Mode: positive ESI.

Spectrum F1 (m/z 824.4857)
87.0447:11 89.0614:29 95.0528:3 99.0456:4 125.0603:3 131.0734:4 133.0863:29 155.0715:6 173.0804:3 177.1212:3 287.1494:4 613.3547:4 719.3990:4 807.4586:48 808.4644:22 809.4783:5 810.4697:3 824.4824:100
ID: Small ions: 99.0456 C5H7O2+, 87.0447 C4H7O2+. RT = 282 s

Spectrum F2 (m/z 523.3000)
87.0458:9 89.0603:100 111.0446:14[C6H7O2+] 131.0703:9[C6H11O3+] 133.0875:77 137.0619:9 151.0979:10[C6H15O4+] 155.0712:15[C8H11O3+] 177.1131:38 195.1210:19 199.0969:10[C10H15O4+] 221.1386:8 239.1504:12[C10H23O6+] 272.1544:8 283.1784:9 287.1503:13[C14H23O6+] 520.2662:11 520.7647:10
ID: Tentative composition C30H44NaO6+. This scan alone may not settle the call. RT = 285 s

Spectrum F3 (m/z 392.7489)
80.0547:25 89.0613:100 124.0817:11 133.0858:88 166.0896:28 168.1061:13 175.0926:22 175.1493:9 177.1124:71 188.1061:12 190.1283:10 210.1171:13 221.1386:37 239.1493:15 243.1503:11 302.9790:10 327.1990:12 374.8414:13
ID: Small ions: 89.0613 C4H9O2+. Often a marker: 89.0613 (polyethylene glycol unit); isomers are possible. RT = 285 s

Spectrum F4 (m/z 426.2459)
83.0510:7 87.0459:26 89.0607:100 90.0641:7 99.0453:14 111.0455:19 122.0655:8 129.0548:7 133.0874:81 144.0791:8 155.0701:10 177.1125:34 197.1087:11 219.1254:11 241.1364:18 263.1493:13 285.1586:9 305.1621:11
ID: Small ions: 133.0874 C6H13O3+, 111.0455 C6H7O2+, 99.0453 C5H7O2+, 89.0607 C4H9O2+. Often a marker: 133.0874 (polyethylene glycol unit), 89.0607 (polyethylene glycol unit); isomers are possible. RT = 286 s

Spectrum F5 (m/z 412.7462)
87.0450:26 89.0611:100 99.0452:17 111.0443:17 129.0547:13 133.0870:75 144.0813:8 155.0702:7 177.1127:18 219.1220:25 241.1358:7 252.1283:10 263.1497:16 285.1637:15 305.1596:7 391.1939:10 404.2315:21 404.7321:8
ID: Small ions: 144.0813 C10H10N+, 99.0452 C5H7O2+, 89.0611 C4H9O2+, 87.0450 C4H7O2+. Often a marker: 89.0611 (polyethylene glycol unit); isomers are possible. RT = 282 s

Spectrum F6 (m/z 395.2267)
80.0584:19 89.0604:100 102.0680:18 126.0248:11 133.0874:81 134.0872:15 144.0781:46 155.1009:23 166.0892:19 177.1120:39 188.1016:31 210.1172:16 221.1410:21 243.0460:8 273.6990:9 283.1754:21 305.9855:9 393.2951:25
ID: Small ions: 133.0874 C6H13O3+, 89.0604 C4H9O2+. Often a marker: 133.0874 (polyethylene glycol unit), 89.0604 (polyethylene glycol unit); isomers are possible. RT = 285 s

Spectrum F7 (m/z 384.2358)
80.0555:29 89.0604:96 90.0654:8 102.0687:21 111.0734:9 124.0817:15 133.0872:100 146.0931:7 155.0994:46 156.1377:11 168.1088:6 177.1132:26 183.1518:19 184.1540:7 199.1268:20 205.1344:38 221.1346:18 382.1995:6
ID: Small ions: 133.0872 C6H13O3+, 89.0604 C4H9O2+. Often a marker: 133.0872 (polyethylene glycol unit), 89.0604 (polyethylene glycol unit); isomers are possible. RT = 285 s

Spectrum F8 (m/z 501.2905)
87.0450:27[C4H7O2+] 89.0603:100[C4H9O2+] 111.0443:13[C6H7O2+] 127.0756:8[C7H11O2+] 133.0862:58[C6H13O3+] 134.0927:10 173.0804:8 175.0988:7 177.1141:21[C8H17O4+] 195.1234:14[C8H19O5+] 228.1315:12 239.1501:10[C10H23O6+] 243.1240:14[C12H19O5+] 327.2082:8 331.1739:10 375.1968:10 479.7779:8 490.2635:11
ID: Ion formula C22H45O12+; adduct and structure open. This scan alone may not settle the call. RT = 283 s

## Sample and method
Organism or sample type: Mus musculus
MS platform: maXis 4G
Preparation in this study: Plasma extracted with 100% methanol, lyophilized, resuspended in 50:50 methanol:water; undiluted and 10x dilution injected; LC-MS/MS on maXis 4G qTOF.
Setting: specific-pathogen-free
Extract: methanol
Material: portal vein blood plasma
Dose: undiluted
Study: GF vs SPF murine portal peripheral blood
Tags: blood, mouse, bile acids, portal, peripheral, SPF
Repository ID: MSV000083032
